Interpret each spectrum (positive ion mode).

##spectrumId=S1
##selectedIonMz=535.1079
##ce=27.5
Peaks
m/z 69.034, Int. 59 C4H5O+; m/z 81.034, Int. 74 C5H5O+; m/z 85.029, Int. 102 C4H5O2+; m/z 87.008, Int. 46 C3H3O3+; m/z 97.029, Int. 37; m/z 99.044, Int. 27; m/z 105.018, Int. 29; m/z 109.029, Int. 62 C6H5O2+; m/z 121.029, Int. 25; m/z 127.039, Int. 83 C6H7O3+;
m/z 145.049, Int. 25; m/z 153.018, Int. 34; m/z 159.029, Int. 36; m/z 287.055, Int. 1000 C15H11O6+
Annotation: Likely UNII-Y21Y84KXUM, O=C(O)CC(=O)OCC1OC(Oc2c(-c3ccc(O)cc3)oc3cc(O)cc(O)c3c2=O)C(O)C(O)C1O or a close isomer (C24H22O14, [M+H]+). Likely class: Flavonoids.
Candidates for C24H22O14 [M+H]+, with the chance of each: UNII-Y21Y84KXUM, O=C(O)CC(=O)OCC1OC(Oc2c(-c3ccc(O)cc3)oc3cc(O)cc(O)c3c2=O)C(O)C(O)C1O, p=75%; none of these, p=25%

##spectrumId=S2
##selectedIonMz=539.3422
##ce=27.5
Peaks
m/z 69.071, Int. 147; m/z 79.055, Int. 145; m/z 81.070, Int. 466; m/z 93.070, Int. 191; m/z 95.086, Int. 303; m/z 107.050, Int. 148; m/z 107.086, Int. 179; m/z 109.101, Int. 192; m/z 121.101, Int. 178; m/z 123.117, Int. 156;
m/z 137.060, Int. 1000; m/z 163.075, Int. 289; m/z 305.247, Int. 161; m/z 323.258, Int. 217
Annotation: Small ions: 123.117 C9H15+, 121.101 C9H13+, 109.101 C8H13+, 107.086 C8H11+, 107.050 C7H7O+, 95.086 C7H11+, 93.070 C7H9+, 81.070 C6H9+. Formula: undetermined. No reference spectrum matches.

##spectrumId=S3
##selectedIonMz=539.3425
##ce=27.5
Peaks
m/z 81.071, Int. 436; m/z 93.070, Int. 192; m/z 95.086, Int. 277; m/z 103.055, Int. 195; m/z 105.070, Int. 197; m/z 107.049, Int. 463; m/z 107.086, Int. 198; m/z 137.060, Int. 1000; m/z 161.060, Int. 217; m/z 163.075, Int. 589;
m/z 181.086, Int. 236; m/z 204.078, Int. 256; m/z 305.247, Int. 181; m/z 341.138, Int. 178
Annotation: Small ions: 107.086 C8H11+, 107.049 C7H7O+, 105.070 C8H9+, 103.055 C8H7+, 95.086 C7H11+, 93.070 C7H9+. Formula: undetermined. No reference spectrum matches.

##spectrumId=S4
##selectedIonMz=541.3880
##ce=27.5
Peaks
m/z 55.055, Int. 257 C4H7+; m/z 67.055, Int. 775 C5H7+; m/z 79.055, Int. 1000 C6H7+; m/z 81.070, Int. 634 C6H9+; m/z 91.055, Int. 649 C7H7+; m/z 93.070, Int. 911 C7H9+; m/z 95.086, Int. 429 C7H11+; m/z 105.070, Int. 461 C8H9+; m/z 107.086, Int. 309 C8H11+; m/z 119.086, Int. 276 C9H11+;
m/z 147.117, Int. 315 C11H15+; m/z 171.117, Int. 247 C13H15+; m/z 207.138, Int. 240 C13H19O2+; m/z 541.388, Int. 830 C34H53O5+ precursor
Annotation: Ion formula probably C34H53O5+.

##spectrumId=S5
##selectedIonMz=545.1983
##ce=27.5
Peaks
m/z 69.934, Int. 13; m/z 81.071, Int. 6 C6H9+; m/z 93.071, Int. 5 C7H9+; m/z 107.086, Int. 5 C8H11+; m/z 377.017, Int. 5; m/z 515.189, Int. 13 C25H32NaO10+ (CH2O lost); m/z 545.199, Int. 1000 C26H34NaO11+ precursor
Annotation: Ion formula probably C26H34NaO11+.

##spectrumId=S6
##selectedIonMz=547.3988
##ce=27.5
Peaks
m/z 67.055, Int. 704 C5H7+; m/z 79.055, Int. 378 C6H7+; m/z 81.034, Int. 308 C5H5O+; m/z 81.071, Int. 643 C6H9+; m/z 91.055, Int. 367 C7H7+; m/z 93.070, Int. 362 C7H9+; m/z 95.086, Int. 402 C7H11+; m/z 105.070, Int. 297 C8H9+; m/z 107.086, Int. 248 C8H11+; m/z 109.101, Int. 267 C8H13+;
m/z 119.086, Int. 311 C9H11+; m/z 193.122, Int. 243 C12H17O2+; m/z 211.133, Int. 271 C12H19O3+; m/z 547.398, Int. 1000 C33H55O6+ precursor
Annotation: Ion formula probably C33H55O6+.

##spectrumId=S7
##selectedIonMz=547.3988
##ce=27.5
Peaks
m/z 55.055, Int. 241 C4H7+; m/z 67.055, Int. 869 C5H7+; m/z 79.055, Int. 433 C6H7+; m/z 81.034, Int. 463 C5H5O+; m/z 81.070, Int. 745 C6H9+; m/z 83.086, Int. 269 C6H11+; m/z 91.055, Int. 374 C7H7+; m/z 93.070, Int. 329 C7H9+; m/z 95.050, Int. 313 C6H7O+; m/z 95.086, Int. 529 C7H11+;
m/z 105.070, Int. 274 C8H9+; m/z 193.122, Int. 350 C12H17O2+; m/z 211.133, Int. 333 C12H19O3+; m/z 547.399, Int. 1000 C33H55O6+ precursor
Annotation: Ion formula probably C33H55O6+.

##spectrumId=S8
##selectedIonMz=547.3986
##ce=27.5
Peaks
m/z 55.055, Int. 270 C4H7+; m/z 67.055, Int. 1000 C5H7+; m/z 71.050, Int. 480 C4H7O+; m/z 79.055, Int. 532 C6H7+; m/z 81.071, Int. 595 C6H9+; m/z 91.055, Int. 446 C7H7+; m/z 93.070, Int. 575 C7H9+; m/z 95.086, Int. 464 C7H11+; m/z 107.086, Int. 302 C8H11+; m/z 109.101, Int. 625 C8H13+;
m/z 119.086, Int. 261 C9H11+; m/z 135.117, Int. 248 C10H15+; m/z 529.388, Int. 245 C33H53O5+ (H2O lost); m/z 547.400, Int. 791 C33H55O6+ precursor
Annotation: Ion formula probably C33H55O6+.

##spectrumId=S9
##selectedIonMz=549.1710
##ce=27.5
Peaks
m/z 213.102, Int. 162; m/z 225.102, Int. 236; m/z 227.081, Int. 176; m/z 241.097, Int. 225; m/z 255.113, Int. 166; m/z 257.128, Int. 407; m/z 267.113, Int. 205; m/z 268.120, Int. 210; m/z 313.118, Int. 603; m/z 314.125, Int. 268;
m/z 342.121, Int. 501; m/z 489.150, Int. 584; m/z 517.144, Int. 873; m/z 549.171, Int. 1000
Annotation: Neutral losses: CH4O to 517.144, C2H4O2 to 489.150. Candidate ion formulas, none certain: C25H29N2O12+, score 0.55. Assuming C25H29N2O12+: main product ions: 517.144 C24H25N2O11+, 489.150 C23H25N2O10+, 313.118 C17H17N2O4+, 267.113 C16H15N2O2+, 257.128 C15H17N2O2+, 255.113 C15H15N2O2+, 241.097 C14H13N2O2+, 227.081 C13H11N2O2+, 225.102 C14H13N2O+, 213.102 C13H13N2O+. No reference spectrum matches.

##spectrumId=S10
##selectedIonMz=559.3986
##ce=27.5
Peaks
m/z 55.055, Int. 272 C4H7+; m/z 67.055, Int. 1000 C5H7+; m/z 79.055, Int. 897 C6H7+; m/z 81.071, Int. 838 C6H9+; m/z 91.055, Int. 653 C7H7+; m/z 93.070, Int. 904 C7H9+; m/z 95.086, Int. 526 C7H11+; m/z 105.070, Int. 596 C8H9+; m/z 107.086, Int. 353 C8H11+; m/z 119.086, Int. 296 C9H11+;
m/z 147.117, Int. 379 C11H15+; m/z 281.174, Int. 485 C16H25O4+; m/z 335.257, Int. 437 C21H35O3+; m/z 541.389, Int. 676 C34H53O5+ (H2O lost)
Annotation: Ion formula probably C34H55O6+.

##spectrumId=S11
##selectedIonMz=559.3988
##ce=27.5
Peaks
m/z 55.055, Int. 356 C4H7+; m/z 67.055, Int. 1000 C5H7+; m/z 79.055, Int. 836 C6H7+; m/z 81.070, Int. 877 C6H9+; m/z 91.055, Int. 685 C7H7+; m/z 93.070, Int. 989 C7H9+; m/z 95.086, Int. 554 C7H11+; m/z 105.070, Int. 526 C8H9+; m/z 107.086, Int. 455 C8H11+; m/z 119.086, Int. 443 C9H11+;
m/z 147.117, Int. 382 C11H15+; m/z 281.174, Int. 370 C16H25O4+; m/z 335.257, Int. 573 C21H35O3+; m/z 541.388, Int. 928 C34H53O5+ (H2O lost)
Annotation: Ion formula probably C34H55O6+.

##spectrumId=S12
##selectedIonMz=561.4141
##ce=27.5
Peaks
m/z 55.055, Int. 251 C4H7+; m/z 67.055, Int. 765 C5H7+; m/z 71.050, Int. 483 C4H7O+; m/z 79.055, Int. 609 C6H7+; m/z 81.070, Int. 1000 C6H9+; m/z 91.055, Int. 621 C7H7+; m/z 93.070, Int. 619 C7H9+; m/z 95.086, Int. 458 C7H11+; m/z 105.070, Int. 378 C8H9+; m/z 107.086, Int. 386 C8H11+;
m/z 121.101, Int. 248 C9H13+; m/z 133.101, Int. 341 C10H13+; m/z 529.389, Int. 306 C33H53O5+ (CH4O lost); m/z 561.416, Int. 618 C34H57O6+ precursor
Annotation: Ion formula probably C34H57O6+.

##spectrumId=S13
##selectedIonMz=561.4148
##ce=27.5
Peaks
m/z 55.055, Int. 225 C4H7+; m/z 67.055, Int. 923 C5H7+; m/z 71.050, Int. 464 C4H7O+; m/z 79.055, Int. 669 C6H7+; m/z 81.070, Int. 1000 C6H9+; m/z 91.055, Int. 673 C7H7+; m/z 93.070, Int. 661 C7H9+; m/z 95.086, Int. 407 C7H11+; m/z 105.070, Int. 361 C8H9+; m/z 107.086, Int. 358 C8H11+;
m/z 121.101, Int. 227 C9H13+; m/z 133.101, Int. 310 C10H13+; m/z 517.388, Int. 265 C32H53O5+ (C2H4O lost); m/z 561.415, Int. 759 C34H57O6+ precursor
Annotation: Ion formula probably C34H57O6+.

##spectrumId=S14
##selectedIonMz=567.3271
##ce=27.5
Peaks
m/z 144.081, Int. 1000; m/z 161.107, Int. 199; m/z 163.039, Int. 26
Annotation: Candidate ion formulas, none certain: C29H47N2O9+, score 0.54. Assuming C29H47N2O9+: main product ions: 161.107 C10H13N2+, 144.081 C10H10N+. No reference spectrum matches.

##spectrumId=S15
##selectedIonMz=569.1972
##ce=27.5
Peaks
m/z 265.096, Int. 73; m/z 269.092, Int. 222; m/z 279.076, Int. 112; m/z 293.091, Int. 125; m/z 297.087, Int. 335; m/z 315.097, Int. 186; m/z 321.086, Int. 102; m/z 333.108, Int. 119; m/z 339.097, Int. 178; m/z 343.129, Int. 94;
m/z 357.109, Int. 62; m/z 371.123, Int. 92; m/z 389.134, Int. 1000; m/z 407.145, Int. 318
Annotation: Neutral losses: C6H10O5 to 407.145, C6H12O6 to 389.134. Formula: undetermined. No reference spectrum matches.

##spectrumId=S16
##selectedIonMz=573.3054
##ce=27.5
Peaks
m/z 67.055, Int. 219 C5H7+; m/z 79.055, Int. 172 C6H7+; m/z 81.034, Int. 638 C5H5O+; m/z 81.070, Int. 211 C6H9+; m/z 85.029, Int. 273 C4H5O2+; m/z 91.055, Int. 225 C7H7+; m/z 105.070, Int. 236 C8H9+; m/z 160.052, Int. 200 C10H8O2+•; m/z 161.059, Int. 245 C10H9O2+; m/z 173.060, Int. 201 C11H9O2+;
m/z 211.133, Int. 192 C12H19O3+; m/z 271.133, Int. 284 C17H19O3+; m/z 289.143, Int. 230 C17H21O4+; m/z 573.305, Int. 1000 C32H45O9+ precursor
Annotation: Ion formula probably C32H45O9+.

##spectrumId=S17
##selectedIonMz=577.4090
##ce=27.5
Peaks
m/z 55.055, Int. 428 C4H7+; m/z 67.055, Int. 992 C5H7+; m/z 79.055, Int. 685 C6H7+; m/z 81.070, Int. 1000 C6H9+; m/z 91.055, Int. 587 C7H7+; m/z 93.070, Int. 767 C7H9+; m/z 95.086, Int. 732 C7H11+; m/z 105.070, Int. 558 C8H9+; m/z 107.086, Int. 464 C8H11+; m/z 109.101, Int. 390 C8H13+;
m/z 119.086, Int. 486 C9H11+; m/z 131.085, Int. 359 C10H11+; m/z 527.372, Int. 822 C33H51O5+ (CH6O2 lost); m/z 545.382, Int. 653 C33H53O6+ (CH4O lost)
Annotation: Likely formula C34H56O7 ([M+H]+, ion C34H57O7+).

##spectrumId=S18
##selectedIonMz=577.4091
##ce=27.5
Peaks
m/z 55.055, Int. 426 C4H7+; m/z 67.055, Int. 889 C5H7+; m/z 79.055, Int. 635 C6H7+; m/z 81.071, Int. 1000 C6H9+; m/z 91.055, Int. 727 C7H7+; m/z 93.070, Int. 731 C7H9+; m/z 95.086, Int. 638 C7H11+; m/z 105.070, Int. 636 C8H9+; m/z 107.086, Int. 420 C8H11+; m/z 119.086, Int. 504 C9H11+;
m/z 131.086, Int. 378 C10H11+; m/z 133.101, Int. 333 C10H13+; m/z 527.373, Int. 557 C33H51O5+ (CH6O2 lost); m/z 545.383, Int. 551 C33H53O6+ (CH4O lost)
Annotation: Likely formula C34H56O7 ([M+H]+, ion C34H57O7+).

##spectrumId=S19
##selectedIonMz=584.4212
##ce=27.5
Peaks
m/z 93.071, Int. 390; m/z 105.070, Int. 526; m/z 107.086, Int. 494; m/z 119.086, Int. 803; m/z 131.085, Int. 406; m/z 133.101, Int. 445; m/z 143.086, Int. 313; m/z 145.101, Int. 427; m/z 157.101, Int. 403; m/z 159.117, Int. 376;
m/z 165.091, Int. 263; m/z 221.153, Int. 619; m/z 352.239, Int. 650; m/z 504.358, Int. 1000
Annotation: Small ions: 165.091 C10H13O2+, 159.117 C12H15+, 157.101 C12H13+, 145.101 C11H13+, 143.086 C11H11+, 133.101 C10H13+, 131.085 C10H11+, 119.086 C9H11+, 107.086 C8H11+, 105.070 C8H9+. Candidate ion formulas, none certain: C38H54N3O2+, score 0.10. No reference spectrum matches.

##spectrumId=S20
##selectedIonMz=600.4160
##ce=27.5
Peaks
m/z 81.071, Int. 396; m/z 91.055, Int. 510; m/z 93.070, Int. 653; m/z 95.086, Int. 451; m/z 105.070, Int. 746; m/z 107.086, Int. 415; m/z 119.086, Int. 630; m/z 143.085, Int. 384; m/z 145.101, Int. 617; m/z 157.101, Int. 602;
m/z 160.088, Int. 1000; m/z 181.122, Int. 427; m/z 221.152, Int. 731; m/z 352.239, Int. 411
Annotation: Small ions: 157.101 C12H13+, 145.101 C11H13+, 143.085 C11H11+, 119.086 C9H11+, 107.086 C8H11+, 105.070 C8H9+, 95.086 C7H11+, 93.070 C7H9+, 91.055 C7H7+. Commonly read as 91.055 (benzyl or tropylium), though other structures fit. Formula: undetermined. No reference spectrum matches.

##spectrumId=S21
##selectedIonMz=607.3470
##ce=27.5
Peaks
m/z 55.055, Int. 247 C4H7+; m/z 67.055, Int. 760 C5H7+; m/z 69.071, Int. 266 C5H9+; m/z 79.055, Int. 507 C6H7+; m/z 81.034, Int. 668 C5H5O+; m/z 81.070, Int. 955 C6H9+; m/z 91.055, Int. 416 C7H7+; m/z 93.070, Int. 684 C7H9+; m/z 95.086, Int. 280 C7H11+; m/z 105.070, Int. 228 C8H9+;
m/z 107.086, Int. 345 C8H11+; m/z 149.132, Int. 300 C11H17+; m/z 195.138, Int. 248 C12H19O2+; m/z 607.347, Int. 1000 C33H51O10+ precursor
Annotation: Ion formula probably C33H51O10+.

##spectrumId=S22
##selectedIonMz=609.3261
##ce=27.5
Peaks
m/z 55.055, Int. 286 C4H7+; m/z 67.055, Int. 521 C5H7+; m/z 79.055, Int. 510 C6H7+; m/z 81.034, Int. 1000 C5H5O+; m/z 81.070, Int. 376 C6H9+; m/z 91.055, Int. 450 C7H7+; m/z 93.070, Int. 491 C7H9+; m/z 95.050, Int. 264 C6H7O+; m/z 105.070, Int. 255 C8H9+; m/z 107.086, Int. 299 C8H11+;
m/z 135.117, Int. 299 C10H15+; m/z 193.122, Int. 280 C12H17O2+; m/z 211.133, Int. 455 C12H19O3+; m/z 609.326, Int. 697 C32H49O11+ precursor
Annotation: Ion formula probably C32H49O11+.

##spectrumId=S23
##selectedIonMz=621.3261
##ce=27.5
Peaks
m/z 55.055, Int. 206 C4H7+; m/z 67.055, Int. 313 C5H7+; m/z 79.055, Int. 339 C6H7+; m/z 81.034, Int. 1000 C5H5O+; m/z 81.070, Int. 330 C6H9+; m/z 85.029, Int. 201 C4H5O2+; m/z 91.055, Int. 420 C7H7+; m/z 95.050, Int. 344 C6H7O+; m/z 105.070, Int. 248 C8H9+; m/z 109.029, Int. 224 C6H5O2+;
m/z 119.086, Int. 210 C9H11+; m/z 193.122, Int. 394 C12H17O2+; m/z 211.133, Int. 426 C12H19O3+; m/z 621.327, Int. 607 C33H49O11+ precursor
Annotation: Ion formula probably C33H49O11+.

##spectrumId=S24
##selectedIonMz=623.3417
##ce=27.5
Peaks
m/z 55.055, Int. 312 C4H7+; m/z 67.055, Int. 549 C5H7+; m/z 79.055, Int. 505 C6H7+; m/z 81.034, Int. 1000 C5H5O+; m/z 81.070, Int. 746 C6H9+; m/z 91.055, Int. 473 C7H7+; m/z 93.070, Int. 496 C7H9+; m/z 95.050, Int. 303 C6H7O+; m/z 95.086, Int. 267 C7H11+; m/z 105.070, Int. 326 C8H9+;
m/z 193.122, Int. 345 C12H17O2+; m/z 211.133, Int. 488 C12H19O3+; m/z 461.289, Int. 273 C27H41O6+; m/z 623.342, Int. 835 C33H51O11+ precursor
Annotation: Ion formula probably C33H51O11+.

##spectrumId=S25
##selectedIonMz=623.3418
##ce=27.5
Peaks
m/z 55.055, Int. 320 C4H7+; m/z 67.055, Int. 628 C5H7+; m/z 79.055, Int. 488 C6H7+; m/z 81.034, Int. 1000 C5H5O+; m/z 81.070, Int. 722 C6H9+; m/z 83.086, Int. 275 C6H11+; m/z 91.055, Int. 440 C7H7+; m/z 93.070, Int. 503 C7H9+; m/z 95.050, Int. 282 C6H7O+; m/z 95.086, Int. 282 C7H11+;
m/z 105.070, Int. 293 C8H9+; m/z 193.122, Int. 298 C12H17O2+; m/z 211.133, Int. 532 C12H19O3+; m/z 623.341, Int. 793 C33H51O11+ precursor
Annotation: Ion formula probably C33H51O11+.

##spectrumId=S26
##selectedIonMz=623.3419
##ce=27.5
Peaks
m/z 55.055, Int. 261 C4H7+; m/z 67.055, Int. 620 C5H7+; m/z 79.055, Int. 537 C6H7+; m/z 81.034, Int. 1000 C5H5O+; m/z 81.070, Int. 740 C6H9+; m/z 83.086, Int. 276 C6H11+; m/z 91.055, Int. 521 C7H7+; m/z 93.070, Int. 520 C7H9+; m/z 95.050, Int. 332 C6H7O+; m/z 105.070, Int. 338 C8H9+;
m/z 107.086, Int. 269 C8H11+; m/z 193.122, Int. 314 C12H17O2+; m/z 211.133, Int. 527 C12H19O3+; m/z 623.341, Int. 793 C33H51O11+ precursor
Annotation: Ion formula probably C33H51O11+.

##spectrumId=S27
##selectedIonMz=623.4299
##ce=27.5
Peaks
m/z 55.055, Int. 515 C4H7+; m/z 67.055, Int. 620 C5H7+; m/z 79.055, Int. 608 C6H7+; m/z 81.070, Int. 514 C6H9+; m/z 91.055, Int. 608 C7H7+; m/z 93.070, Int. 396 C7H9+; m/z 97.102, Int. 373 C7H13+; m/z 107.086, Int. 361 C8H11+; m/z 117.070, Int. 630 C9H9+; m/z 119.086, Int. 642 C9H11+;
m/z 145.065, Int. 757 C10H9O+; m/z 189.112, Int. 371 C9H17O4+; m/z 271.169, Int. 1000 C18H23O2+; m/z 623.430, Int. 397 C39H59O6+ precursor
Annotation: Ion formula probably C39H59O6+.

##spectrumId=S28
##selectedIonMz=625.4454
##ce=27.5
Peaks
m/z 55.055, Int. 270 C4H7+; m/z 67.055, Int. 514 C5H7+; m/z 69.071, Int. 324 C5H9+; m/z 79.055, Int. 453 C6H7+; m/z 81.070, Int. 389 C6H9+; m/z 91.055, Int. 304 C7H7+; m/z 93.070, Int. 439 C7H9+; m/z 95.086, Int. 260 C7H11+; m/z 105.070, Int. 216 C8H9+; m/z 107.086, Int. 220 C8H11+;
m/z 119.086, Int. 167 C9H11+; m/z 223.133, Int. 213 C13H19O3+; m/z 291.195, Int. 1000 C18H27O3+; m/z 625.445, Int. 749 C39H61O6+ precursor
Annotation: Ion formula probably C39H61O6+.

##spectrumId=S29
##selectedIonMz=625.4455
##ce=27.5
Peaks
m/z 55.019, Int. 506 C3H3O+; m/z 67.055, Int. 720 C5H7+; m/z 69.071, Int. 877 C5H9+; m/z 79.055, Int. 611 C6H7+; m/z 81.070, Int. 825 C6H9+; m/z 91.055, Int. 730 C7H7+; m/z 93.070, Int. 597 C7H9+; m/z 95.086, Int. 595 C7H11+; m/z 97.065, Int. 510 C6H9O+; m/z 105.070, Int. 729 C8H9+;
m/z 119.086, Int. 553 C9H11+; m/z 131.086, Int. 537 C10H11+; m/z 607.435, Int. 592 C39H59O5+ (H2O lost); m/z 625.446, Int. 1000 C39H61O6+ precursor
Annotation: Ion formula probably C39H61O6+.

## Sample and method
Source given for the study: Kadsura longipedunculata
Acquired on: Q Exactive
Data set: Reference metabolome of Kadsura longipedunculata, several tissues, redundant spectra removed
